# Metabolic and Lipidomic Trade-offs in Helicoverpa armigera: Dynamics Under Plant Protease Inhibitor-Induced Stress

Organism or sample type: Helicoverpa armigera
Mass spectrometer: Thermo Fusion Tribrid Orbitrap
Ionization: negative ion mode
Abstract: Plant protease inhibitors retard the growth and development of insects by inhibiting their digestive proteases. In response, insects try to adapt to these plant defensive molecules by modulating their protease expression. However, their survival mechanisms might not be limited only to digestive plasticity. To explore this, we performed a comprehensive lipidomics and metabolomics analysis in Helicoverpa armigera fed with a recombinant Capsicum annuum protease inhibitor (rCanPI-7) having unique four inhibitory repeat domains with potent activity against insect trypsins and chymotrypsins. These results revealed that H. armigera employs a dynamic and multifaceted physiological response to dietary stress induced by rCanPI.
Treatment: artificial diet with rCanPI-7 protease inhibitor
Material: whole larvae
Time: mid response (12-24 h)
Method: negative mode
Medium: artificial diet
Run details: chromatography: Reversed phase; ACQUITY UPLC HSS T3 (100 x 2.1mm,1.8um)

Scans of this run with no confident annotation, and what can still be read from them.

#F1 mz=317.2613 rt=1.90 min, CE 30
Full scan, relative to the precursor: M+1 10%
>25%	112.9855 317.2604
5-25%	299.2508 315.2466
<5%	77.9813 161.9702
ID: Ion formula probably C18H35O4-. The selected precursor is its M+2 isotope peak.

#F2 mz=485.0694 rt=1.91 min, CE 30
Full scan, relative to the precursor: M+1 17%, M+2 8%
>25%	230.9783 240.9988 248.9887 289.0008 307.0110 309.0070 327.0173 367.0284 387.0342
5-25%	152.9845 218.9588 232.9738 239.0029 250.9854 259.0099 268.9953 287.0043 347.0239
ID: Candidate ion formulas, none certain: C19H21N2O9S2- (score 0.11, explains 97%). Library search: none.

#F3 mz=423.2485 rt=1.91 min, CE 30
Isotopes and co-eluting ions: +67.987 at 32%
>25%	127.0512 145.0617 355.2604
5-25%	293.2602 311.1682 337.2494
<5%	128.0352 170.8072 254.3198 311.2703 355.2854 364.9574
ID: [M-H+HCOONa]- of C19H36N2O4; probably Gln-C14:0, CCCCCCCCCCCCCC(=O)NC(CCC(N)=O)C(=O)O or a near isomer. Class: Carboxylic acids and derivatives. This ion alone may not settle the call.
Fragment ions: 355.2604: C19H35N2O4- | 337.2494: C19H33N2O3- | 311.2703: C18H35N2O2- | 293.2602: C18H33N2O- | 145.0617: C5H9N2O3- | 127.0512: C5H7N2O2-

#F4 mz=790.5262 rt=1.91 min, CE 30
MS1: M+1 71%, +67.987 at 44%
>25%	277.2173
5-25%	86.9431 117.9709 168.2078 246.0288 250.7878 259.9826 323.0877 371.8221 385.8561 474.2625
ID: Ion formula probably C41H77NO11P-. This scan alone may not settle the call.
Fragment ions: 474.2625: C23H41NO7P- | 277.2173: C18H29O2- | 259.9826: C4H7NO10P- | 117.9709: C2HNO3P-

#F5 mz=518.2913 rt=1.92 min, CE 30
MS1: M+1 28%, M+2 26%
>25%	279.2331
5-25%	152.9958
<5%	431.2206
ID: Probably PE 20:2, C25H46NO8P, as [M-H]-.
Fragment ions: 279.2331: C18H31O2- | 152.9958: C3H6O5P-

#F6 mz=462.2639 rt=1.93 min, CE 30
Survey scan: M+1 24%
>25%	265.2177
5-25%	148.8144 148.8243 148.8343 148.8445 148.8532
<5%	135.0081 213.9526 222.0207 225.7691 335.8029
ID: Tentatively the lipid LPE 17:2 (C22H42NO7P, [M-H]-).
Fragment ions: 265.2177: C17H29O2-

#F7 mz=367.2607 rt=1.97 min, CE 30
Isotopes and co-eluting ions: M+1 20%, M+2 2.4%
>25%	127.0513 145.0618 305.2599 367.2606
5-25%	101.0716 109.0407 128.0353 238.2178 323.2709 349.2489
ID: Tentatively the lipid FA 15:1 amide of glutamine (C20H36N2O4, [M-H]-).
Fragment ions: 367.2606: precursor | 349.2489: C20H33N2O3- | 323.2709: C19H35N2O2- | 305.2599: C19H33N2O- | 238.2178: C15H28NO- | 145.0618: C5H9N2O3- | 128.0353: C5H6NO3- | 127.0513: C5H7N2O2- | 109.0407: C5H5N2O- | 101.0716: C4H9N2O-

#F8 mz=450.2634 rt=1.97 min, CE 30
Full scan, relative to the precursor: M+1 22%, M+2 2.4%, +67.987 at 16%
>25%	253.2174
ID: Tentatively the lipid LPE 16:1 (C21H42NO7P, [M-H]-).
Fragment ions: 253.2174: C16H29O2-

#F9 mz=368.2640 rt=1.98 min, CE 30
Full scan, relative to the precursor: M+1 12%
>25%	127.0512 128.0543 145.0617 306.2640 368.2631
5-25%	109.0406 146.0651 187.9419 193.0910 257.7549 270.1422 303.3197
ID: Tentatively the lipid FA 15:1 amide of glutamine (C20H36N2O4, [M-H]-). The selected precursor is its M+1 isotope peak.

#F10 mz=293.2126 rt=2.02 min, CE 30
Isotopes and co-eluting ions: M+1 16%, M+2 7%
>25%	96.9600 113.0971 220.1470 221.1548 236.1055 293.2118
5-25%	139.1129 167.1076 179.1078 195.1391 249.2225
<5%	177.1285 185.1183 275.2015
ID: Ion formula C18H29O3-; adduct and structure open. Class: Fatty Acyls.
Fragment ions: 293.2118: precursor | 249.2225: C17H29O- | 221.1548: C14H21O2- | 220.1470: C14H20O2-• | 195.1391: C12H19O2- | 185.1183: C10H17O3- | 179.1078: C11H15O2- | 167.1076: C10H15O2- | 139.1129: C9H15O- | 113.0971: C7H13O-

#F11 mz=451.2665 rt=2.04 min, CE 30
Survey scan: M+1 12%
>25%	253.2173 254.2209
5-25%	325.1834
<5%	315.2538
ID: Ion formula C21H41NO7P-; adduct and structure open. The selected precursor is its M+1 isotope peak.

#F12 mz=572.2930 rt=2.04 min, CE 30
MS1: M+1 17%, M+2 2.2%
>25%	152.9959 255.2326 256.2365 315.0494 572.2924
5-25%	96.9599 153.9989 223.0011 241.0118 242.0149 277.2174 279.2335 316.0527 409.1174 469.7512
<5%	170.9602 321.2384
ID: Ion formula C25H48O12P-; adduct and structure open. Class: Glycerophospholipids. The selected precursor is its M+1 isotope peak.

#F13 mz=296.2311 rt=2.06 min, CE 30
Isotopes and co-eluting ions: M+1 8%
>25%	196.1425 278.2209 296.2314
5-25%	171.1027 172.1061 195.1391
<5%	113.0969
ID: Ion formula probably C18H31O3-. The selected precursor is its M+1 isotope peak.

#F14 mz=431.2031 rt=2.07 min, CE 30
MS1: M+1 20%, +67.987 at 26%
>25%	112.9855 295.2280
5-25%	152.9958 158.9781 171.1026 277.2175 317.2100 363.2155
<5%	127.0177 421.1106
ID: Probably not a sample metabolite as such: magnesium adduct ion, MgC15H36N2O8Cl-.

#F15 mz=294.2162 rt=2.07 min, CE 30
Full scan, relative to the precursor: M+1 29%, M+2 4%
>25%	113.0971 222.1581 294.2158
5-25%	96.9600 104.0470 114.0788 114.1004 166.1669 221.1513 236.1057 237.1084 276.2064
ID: Ion formula C18H29O3-; adduct and structure open. The selected precursor is its M+1 isotope peak.

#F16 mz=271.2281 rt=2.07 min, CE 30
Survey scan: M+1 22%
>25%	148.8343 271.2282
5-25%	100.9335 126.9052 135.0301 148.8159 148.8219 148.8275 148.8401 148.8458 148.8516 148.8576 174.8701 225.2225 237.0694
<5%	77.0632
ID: Ion formula C16H31O3-; adduct and structure open. This scan alone may not settle the call. Much of the strong signal is not assigned to this ion.

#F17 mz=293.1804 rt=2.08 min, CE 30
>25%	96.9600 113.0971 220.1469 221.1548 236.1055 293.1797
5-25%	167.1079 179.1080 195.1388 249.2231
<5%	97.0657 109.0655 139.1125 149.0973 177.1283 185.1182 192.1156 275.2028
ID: [M-H]- of C14H30O4S; a weak lead is Myristyl sulfate, CCCCCCCCCCCCCCOS(=O)(=O)O or something close to it. Class: Organic sulfuric acids and derivatives. The spectrum may be mixed.
Fragment ions: 293.1797: precursor | 221.1548: C14H21O2- | 195.1388: C12H19O2- | 185.1182: C10H17O3- | 179.1080: C11H15O2- | 149.0973: C10H13O- | 139.1125: C9H15O- | 113.0971: C7H13O- | 96.9600: HO4S-
Structure candidates for C14H30O4S [M-H]-, most likely first: 0.58 Myristyl sulfate, CCCCCCCCCCCCCCOS(=O)(=O)O | 0.06 sodium-tetradecyl-sulfate, CCCCC(CC)CCC(CC(C)C)OS(=O)(=O)O | 0.36 not listed

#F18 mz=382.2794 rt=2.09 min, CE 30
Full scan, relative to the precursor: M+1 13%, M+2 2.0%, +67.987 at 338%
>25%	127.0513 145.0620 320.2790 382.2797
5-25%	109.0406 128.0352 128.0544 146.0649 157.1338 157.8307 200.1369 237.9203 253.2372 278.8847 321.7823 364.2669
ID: Ion formula C21H37N2O4-; adduct and structure open. Class: Carboxylic acids and derivatives. The selected precursor is its M+1 isotope peak.

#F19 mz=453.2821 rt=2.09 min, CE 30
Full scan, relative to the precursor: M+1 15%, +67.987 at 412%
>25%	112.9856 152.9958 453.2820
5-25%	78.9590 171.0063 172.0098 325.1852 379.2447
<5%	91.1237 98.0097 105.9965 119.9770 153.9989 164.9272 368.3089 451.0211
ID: Ion formula C21H43NO7P-; adduct and structure open. Class: Glycerophospholipids. The selected precursor is its M+1 isotope peak.

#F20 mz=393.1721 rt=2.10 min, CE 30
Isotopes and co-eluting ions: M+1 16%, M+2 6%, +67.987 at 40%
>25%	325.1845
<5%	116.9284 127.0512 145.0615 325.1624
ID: C19H30NaO5S-; most likely C18H30O3S as [M-H+HCOONa]-. No structure assigned. This ion alone may not settle the call.
Fragment ions: 325.1845: C18H29O3S-

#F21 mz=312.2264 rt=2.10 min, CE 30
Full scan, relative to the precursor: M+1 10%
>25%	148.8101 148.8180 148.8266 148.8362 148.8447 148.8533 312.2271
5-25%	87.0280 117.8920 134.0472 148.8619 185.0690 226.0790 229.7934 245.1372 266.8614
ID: Ion formula C18H31O4-; adduct and structure open. The selected precursor is its M+1 isotope peak.

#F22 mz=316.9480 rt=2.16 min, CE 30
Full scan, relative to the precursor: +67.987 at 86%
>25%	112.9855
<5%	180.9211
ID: Likely inorganic or metal-containing ion.

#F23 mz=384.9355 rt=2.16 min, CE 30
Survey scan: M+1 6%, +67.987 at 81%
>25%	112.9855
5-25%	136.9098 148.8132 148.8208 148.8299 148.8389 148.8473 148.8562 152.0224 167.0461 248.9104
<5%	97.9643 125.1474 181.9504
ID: Likely inorganic or metal-containing ion.

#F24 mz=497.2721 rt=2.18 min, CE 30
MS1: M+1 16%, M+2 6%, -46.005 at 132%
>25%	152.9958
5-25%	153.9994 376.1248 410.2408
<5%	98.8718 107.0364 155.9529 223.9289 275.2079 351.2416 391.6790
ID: Ion formula C22H43NO9P-; adduct and structure open. Class: Glycerophospholipids. The selected precursor is its M+1 isotope peak.

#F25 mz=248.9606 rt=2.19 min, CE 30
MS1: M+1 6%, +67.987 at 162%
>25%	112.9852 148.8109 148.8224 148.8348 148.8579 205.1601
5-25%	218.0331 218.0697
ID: Likely inorganic or metal-containing ion.
